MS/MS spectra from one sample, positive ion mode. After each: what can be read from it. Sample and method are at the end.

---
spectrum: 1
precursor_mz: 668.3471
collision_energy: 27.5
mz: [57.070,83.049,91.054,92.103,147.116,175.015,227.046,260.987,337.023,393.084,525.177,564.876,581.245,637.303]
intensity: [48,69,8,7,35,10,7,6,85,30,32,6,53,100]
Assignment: Precursor loses CH5N to 637.303. By mass alone: 147.116 C11H15+, 91.054 C7H7+, 83.049 C5H7O+, 57.070 C4H9+.

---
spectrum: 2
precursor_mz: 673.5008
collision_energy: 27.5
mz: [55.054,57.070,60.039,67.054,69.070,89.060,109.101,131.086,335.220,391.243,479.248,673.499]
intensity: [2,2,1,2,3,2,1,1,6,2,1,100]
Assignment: Tentative formulas, best first: C39H70NaO7+, score 0.39. By mass alone: 131.086 C10H11+, 109.101 C8H13+, 89.060 C4H9O2+, 69.070 C5H9+, 67.054 C5H7+, 57.070 C4H9+, 55.054 C4H7+. Possible markers: 89.060 (polyethylene glycol unit).

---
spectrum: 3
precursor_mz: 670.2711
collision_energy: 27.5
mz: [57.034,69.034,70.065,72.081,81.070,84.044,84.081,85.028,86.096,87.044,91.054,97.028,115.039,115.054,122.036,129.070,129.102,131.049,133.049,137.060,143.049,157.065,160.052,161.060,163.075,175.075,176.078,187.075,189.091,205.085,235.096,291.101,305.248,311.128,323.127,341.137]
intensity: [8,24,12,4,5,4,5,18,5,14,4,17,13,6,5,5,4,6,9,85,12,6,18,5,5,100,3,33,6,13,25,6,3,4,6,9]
label: ["C3H5O+","C4H5O+",null,null,"C6H9+",null,null,"C4H5O2+",null,"C4H7O2+",null,"C5H5O2+","C5H7O3+","C9H7+",null,"C10H9+",null,"C9H7O+","C5H9O4+","C8H9O2+","C10H7O+","C11H9O+","C10H8O2+•","C10H9O2+","C10H11O2+","C11H11O2+",null,"C12H11O2+","C12H13O2+","C12H13O3+","C13H15O4+","C19H15O3+",null,"C19H19O4+","C20H19O4+","C20H21O5+"]
Assignment: Tentatively COc1cc(C2OCC3C(c4ccc(OC5OC(COC6OCC(O)(CO)C6O)C(O)C(O)C5O)c(OC)c4)OCC23)ccc1O or a related isomer (C31H40O15, [M+NH4]+).
Ranked candidates for C31H40O15 [M+NH4]+: 24% COc1cc(C2OCC3C(c4ccc(OC5OCC(O)(CO)C5O)c(OC)c4)OCC23)ccc1OC1OC(CO)C(O)C(O)C1O | 6% COc1cc(C2OCC3C(c4ccc(OC5OC(COC6OCC(O)(CO)C6O)C(O)C(O)C5O)c(OC)c4)OCC23)ccc1O | 5% COc1cc(C2OCC3C(c4ccc(OC5OC(CO)C(O)C(O)C5OC5OCC(O)(CO)C5O)c(OC)c4)OCC23)ccc1O | 65% not listed

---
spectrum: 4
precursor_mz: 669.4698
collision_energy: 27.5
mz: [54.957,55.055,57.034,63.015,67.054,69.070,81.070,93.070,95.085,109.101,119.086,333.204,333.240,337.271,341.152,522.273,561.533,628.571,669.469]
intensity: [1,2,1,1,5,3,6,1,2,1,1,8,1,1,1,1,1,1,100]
label: [null,"C4H7+","C3H5O+",null,"C5H7+","C5H9+","C6H9+","C7H9+","C7H11+","C8H13+","C9H11+","C18H30NaO4+","C19H34NaO3+","C19H38NaO3+",null,null,null,null,"C39H66NaO7+ (precursor)"]
Assignment: Ion formula probably C39H66NaO7+.

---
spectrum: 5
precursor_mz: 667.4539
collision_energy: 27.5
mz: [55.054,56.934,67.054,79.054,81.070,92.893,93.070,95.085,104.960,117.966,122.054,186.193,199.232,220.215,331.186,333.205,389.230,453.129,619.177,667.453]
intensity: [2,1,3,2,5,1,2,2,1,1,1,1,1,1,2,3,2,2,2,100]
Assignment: Tentative formulas, best first: C34H68O10P+, score 0.52; C39H64NaO7+, score 0.34. If right, neutral C34H67O10P, [M+H]+. Assuming C34H68O10P+: fragments: 389.230 C16H38O8P+, 333.205 C20H29O4+, 331.186 C13H32O7P+, 95.085 C7H11+, 93.070 C7H9+, 81.070 C6H9+, 79.054 C6H7+, 67.054 C5H7+, 55.054 C4H7+.

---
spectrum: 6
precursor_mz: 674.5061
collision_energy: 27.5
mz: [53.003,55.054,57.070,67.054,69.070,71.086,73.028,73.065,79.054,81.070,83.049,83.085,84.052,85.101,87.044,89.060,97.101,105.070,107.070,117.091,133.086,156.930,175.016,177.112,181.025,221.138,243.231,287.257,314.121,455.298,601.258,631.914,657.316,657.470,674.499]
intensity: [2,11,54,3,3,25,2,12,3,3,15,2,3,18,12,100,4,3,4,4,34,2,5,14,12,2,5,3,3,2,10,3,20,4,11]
label: [null,"C4H7+","C4H9+",null,null,"C5H11+",null,"C4H9O+",null,null,"C5H7O+",null,null,"C6H13+","C4H7O2+","C4H9O2+","C7H13+",null,"C4H11O3+",null,"C6H13O3+",null,null,"C8H17O4+",null,null,"C15H31O2+",null,null,null,null,null,null,null,"C33H72NO12+ (precursor)"]
Assignment: Tentatively CCCCCCCCCCCOCCOCCOCCOCCOCCOCCOCCOCCOCCOCCOCCO or a related isomer (C33H68O12, [M+NH4]+).
Ranked candidates for C33H68O12 [M+NH4]+: 63% CCCCCCCCCCCOCCOCCOCCOCCOCCOCCOCCOCCOCCOCCOCCO | 37% not listed

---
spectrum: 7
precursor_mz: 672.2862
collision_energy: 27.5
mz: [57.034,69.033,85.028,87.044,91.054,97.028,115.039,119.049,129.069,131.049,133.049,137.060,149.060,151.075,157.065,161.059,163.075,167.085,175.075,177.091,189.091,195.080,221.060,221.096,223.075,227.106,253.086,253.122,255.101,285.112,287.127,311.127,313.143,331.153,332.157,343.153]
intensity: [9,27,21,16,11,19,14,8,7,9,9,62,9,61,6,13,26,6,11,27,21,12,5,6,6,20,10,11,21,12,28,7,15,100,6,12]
label: ["C3H5O+","C4H5O+","C4H5O2+","C4H7O2+","C7H7+","C5H5O2+","C5H7O3+","C8H7O+","C10H9+","C9H7O+","C5H9O4+","C8H9O2+","C9H9O2+","C9H11O2+","C11H9O+","C10H9O2+","C10H11O2+","C13H11+","C11H11O2+","C11H13O2+","C12H13O2+","C14H11O+","C15H9O2+","C16H13O+","C15H11O2+","C15H15O2+","C16H13O3+","C17H17O2+","C16H15O3+","C17H17O4+","C17H19O4+","C19H19O4+","C19H21O4+","C19H23O5+",null,"C20H23O5+"]
Assignment: Ion C31H46NO15+, likely [M+NH4]+ of C31H42O15; structure open.
Ranked candidates for C31H42O15 [M+NH4]+: 13% COc1cc(C2Oc3c(OC)cc(CCCO)cc3C2COC2OC(COC3OCC(O)(CO)C3O)C(O)C(O)C2O)ccc1O | 87% not listed

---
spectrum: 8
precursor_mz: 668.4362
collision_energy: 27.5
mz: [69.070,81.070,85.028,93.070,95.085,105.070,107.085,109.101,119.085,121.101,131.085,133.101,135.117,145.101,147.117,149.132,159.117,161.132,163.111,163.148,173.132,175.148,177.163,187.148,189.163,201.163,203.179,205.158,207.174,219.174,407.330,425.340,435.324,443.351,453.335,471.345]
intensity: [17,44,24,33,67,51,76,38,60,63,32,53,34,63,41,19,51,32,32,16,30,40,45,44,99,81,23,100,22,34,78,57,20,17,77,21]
label: ["C5H9+","C6H9+","C4H5O2+","C7H9+","C7H11+","C8H9+","C8H11+","C8H13+","C9H11+","C9H13+","C10H11+","C10H13+","C10H15+","C11H13+","C11H15+","C11H17+","C12H15+","C12H17+","C11H15O+","C12H19+","C13H17+","C13H19+","C13H21+","C14H19+","C14H21+","C15H21+","C15H23+","C14H21O+","C14H23O+","C15H23O+",null,"C29H45O2+",null,"C29H47O3+",null,"C30H47O4+ (loss of C6H15NO6)"]
Assignment: Ion C36H62NO10+, likely [M+NH4]+ of C36H58O10; structure open.
Ranked candidates for C36H58O10 [M+NH4]+: 12% Pedunculoside, CC1CCC2(C(=O)OC3OC(CO)C(O)C(O)C3O)CCC3(C)C(=CCC4C5(C)CCC(O)C(C)(CO)C5CCC43C)C2C1(C)O | 7% CC1(C)CCC2(C(=O)OC3OC(CO)C(O)C(O)C3O)CCC3(C)C(=CCC4C5(C)CC(O)C(O)C(C)(C)C5CCC43C)C2C1O | 6% CC1(C)CCC2(C(=O)O)CCC3(C)C(=CCC4C5(C)CC(O)C(OC6OC(CO)C(O)C(O)C6O)C(C)(CO)C5CCC43C)C2C1 | 75% not listed

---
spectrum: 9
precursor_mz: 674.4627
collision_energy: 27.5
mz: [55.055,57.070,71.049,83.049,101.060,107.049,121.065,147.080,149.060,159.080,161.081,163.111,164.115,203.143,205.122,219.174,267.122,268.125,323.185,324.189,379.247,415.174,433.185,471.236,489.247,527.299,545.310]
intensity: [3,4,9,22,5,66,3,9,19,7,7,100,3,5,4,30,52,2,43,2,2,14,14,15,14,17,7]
label: [null,"C4H9+ (*C(C)(C)C)","C4H7O+","C5H7O+","C5H9O2+","C7H7O+ hydroxybenzyl",null,"C10H11O+","C9H9O2+","C11H11O+","C7H13O4+","C11H15O+",null,"C14H19O+",null,"C15H23O+ (*Cc1cc(C(C)(C)C)c(O)c(C(C)(C)C)c1)","C14H19O5+",null,"C18H27O5+",null,null,null,"C23H29O8+",null,"C27H37O8+ (loss of C12H27N)",null,"C31H45O8+ (loss of C8H19N)"]
Assignment: Likely CC(C)(C)c1cc(CCC(=O)OCC(CO)(CO)COC(=O)CCc2cc(C(C)(C)C)c(O)c(C(C)(C)C)c2)cc(C(C)(C)C)c1O (C39H60O8, [M+NH4]+). Likely class: Benzene and substituted derivatives.
Ranked candidates for C39H60O8 [M+NH4]+: 75% CC(C)(C)c1cc(CCC(=O)OCC(CO)(CO)COC(=O)CCc2cc(C(C)(C)C)c(O)c(C(C)(C)C)c2)cc(C(C)(C)C)c1O | 25% not listed

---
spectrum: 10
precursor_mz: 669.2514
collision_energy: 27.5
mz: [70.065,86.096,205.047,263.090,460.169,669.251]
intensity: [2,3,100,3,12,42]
label: [null,null,"C9H10NaO4+",null,"C22H29NaO9+•","C33H42NaO13+ (precursor)"]
Assignment: Ion C33H42NaO13+, likely [M+Na]+ of C33H42O13; structure open.

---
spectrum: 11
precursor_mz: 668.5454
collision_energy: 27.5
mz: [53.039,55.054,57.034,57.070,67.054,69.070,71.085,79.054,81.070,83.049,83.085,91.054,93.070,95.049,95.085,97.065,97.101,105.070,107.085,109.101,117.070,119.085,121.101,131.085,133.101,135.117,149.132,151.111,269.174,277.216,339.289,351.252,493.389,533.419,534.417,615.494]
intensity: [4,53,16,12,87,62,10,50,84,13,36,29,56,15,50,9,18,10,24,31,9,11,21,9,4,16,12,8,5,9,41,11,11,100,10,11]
label: [null,"C4H7+","C3H5O+","C4H9+","C5H7+","C5H9+","C5H11+","C6H7+","C6H9+","C5H7O+","C6H11+","C7H7+","C7H9+","C6H7O+","C7H11+","C6H9O+","C7H13+","C8H9+","C8H11+","C8H13+","C9H9+","C9H11+","C9H13+","C10H11+","C10H13+","C10H15+","C11H17+","C10H15O+","C15H25O4+","C18H29O2+","C21H39O3+","C21H35O4+","C30H53O5+ (loss of C9H21NO2)",null,null,null]
Assignment: Ion formula probably C39H74NO7+.

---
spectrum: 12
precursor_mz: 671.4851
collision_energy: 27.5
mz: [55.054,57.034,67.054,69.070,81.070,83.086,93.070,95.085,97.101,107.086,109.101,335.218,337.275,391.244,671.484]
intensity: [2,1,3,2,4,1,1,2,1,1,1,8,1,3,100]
label: ["C4H7+","C3H5O+","C5H7+","C5H9+","C6H9+","C6H11+","C7H9+","C7H11+","C7H13+","C8H11+","C8H13+","C18H32NaO4+",null,"C21H36NaO5+","C39H68NaO7+ (precursor)"]
Assignment: Ion formula probably C39H68NaO7+.

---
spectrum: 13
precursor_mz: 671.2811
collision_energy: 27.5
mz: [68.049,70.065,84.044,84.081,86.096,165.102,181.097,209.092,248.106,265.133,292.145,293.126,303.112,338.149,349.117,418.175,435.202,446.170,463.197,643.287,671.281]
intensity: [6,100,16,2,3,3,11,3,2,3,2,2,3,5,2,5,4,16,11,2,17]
label: ["C4H6N+","C4H8N+","C4H6NO+",null,null,null,"C9H13N2O2+",null,null,null,null,null,null,"C19H20N3O3+",null,"C24H24N3O4+",null,"C25H24N3O5+","C25H27N4O5+",null,"C35H39N6O8+ (precursor)"]
Assignment: Ion formula probably C35H39N6O8+.

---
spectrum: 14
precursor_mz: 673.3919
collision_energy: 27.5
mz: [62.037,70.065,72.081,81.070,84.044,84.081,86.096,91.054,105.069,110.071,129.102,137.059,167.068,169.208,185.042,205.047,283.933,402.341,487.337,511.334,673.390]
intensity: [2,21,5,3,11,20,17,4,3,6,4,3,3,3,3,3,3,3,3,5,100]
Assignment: By mass alone: 129.102 C6H13N2O+, 110.071 C5H8N3+, 105.069 C8H9+, 91.054 C7H7+, 86.096 C5H12N+, 84.081 C5H10N+, 84.044 C4H6NO+, 81.070 C6H9+, 72.081 C4H10N+, 70.065 C4H8N+. Possible markers: 110.071 (histidine immonium), 91.054 (benzyl or tropylium), 86.096 (leucine or isoleucine immonium).

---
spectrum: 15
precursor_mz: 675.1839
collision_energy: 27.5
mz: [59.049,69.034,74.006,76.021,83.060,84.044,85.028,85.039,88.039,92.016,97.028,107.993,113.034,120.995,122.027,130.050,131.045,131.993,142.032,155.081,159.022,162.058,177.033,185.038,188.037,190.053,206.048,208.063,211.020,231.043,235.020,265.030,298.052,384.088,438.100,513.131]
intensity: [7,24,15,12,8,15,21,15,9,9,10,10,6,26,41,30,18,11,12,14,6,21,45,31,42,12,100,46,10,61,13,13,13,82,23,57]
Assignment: Precursor loses C6H10O5 to 513.131. By mass alone: 155.081 C7H11N2O2+, 130.050 C5H8NO3+, 113.034 C4H5N2O2+, 97.028 C5H5O2+, 88.039 C3H6NO2+, 85.039 C3H5N2O+, 85.028 C4H5O2+, 84.044 C4H6NO+, 83.060 C4H7N2+, 69.034 C4H5O+, 59.049 C3H7O+. Possible markers: 84.044 (glutamate or glutamine fragment).

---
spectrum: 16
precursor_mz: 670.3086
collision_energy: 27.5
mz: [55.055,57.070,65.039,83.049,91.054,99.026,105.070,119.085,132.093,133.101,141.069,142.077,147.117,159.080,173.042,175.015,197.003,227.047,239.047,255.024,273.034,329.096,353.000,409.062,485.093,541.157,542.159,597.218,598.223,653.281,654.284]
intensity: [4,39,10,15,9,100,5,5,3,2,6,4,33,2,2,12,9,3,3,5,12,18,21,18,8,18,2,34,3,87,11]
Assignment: Precursor loses NH3 to 653.281. By mass alone: 147.117 C11H15+, 141.069 C11H9+, 119.085 C9H11+, 91.054 C7H7+, 83.049 C5H7O+, 65.039 C5H5+, 57.070 C4H9+.

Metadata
Organism listed for the study: Manihot esculenta
Instrument: Q Exactive
Data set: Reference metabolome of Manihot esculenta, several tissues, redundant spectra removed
